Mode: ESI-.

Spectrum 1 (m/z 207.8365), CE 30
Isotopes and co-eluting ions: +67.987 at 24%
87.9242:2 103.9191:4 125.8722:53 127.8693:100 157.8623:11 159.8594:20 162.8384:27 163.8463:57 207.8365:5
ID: Likely inorganic or metal-containing ion. Estimated probability 0.80. tR 1.4 min.

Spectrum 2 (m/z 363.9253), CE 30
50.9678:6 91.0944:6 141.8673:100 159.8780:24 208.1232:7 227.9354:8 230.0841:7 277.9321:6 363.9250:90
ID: Likely inorganic or metal-containing ion. Estimated probability 0.65. tR 1.4 min.

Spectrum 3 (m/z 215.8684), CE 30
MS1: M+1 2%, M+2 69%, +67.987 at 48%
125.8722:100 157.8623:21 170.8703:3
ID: Likely inorganic or metal-containing ion. Estimated probability 0.80. tR 1.4 min.

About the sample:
Instrument: Thermo Q Exactive HF-X Orbitrap
Study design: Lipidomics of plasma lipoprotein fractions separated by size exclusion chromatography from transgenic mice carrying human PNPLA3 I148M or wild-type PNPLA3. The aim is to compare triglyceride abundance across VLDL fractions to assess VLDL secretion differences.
Method: reversed phase C30, polarity switching
Run type: pooled QC
Sample metadata: sample source: Plasma VLDL Fraction; material: Blood (plasma); chromatography: Reversed phase; Thermo Accucore C30 (150 x 2.1 mm, 2.6 µm)
Title: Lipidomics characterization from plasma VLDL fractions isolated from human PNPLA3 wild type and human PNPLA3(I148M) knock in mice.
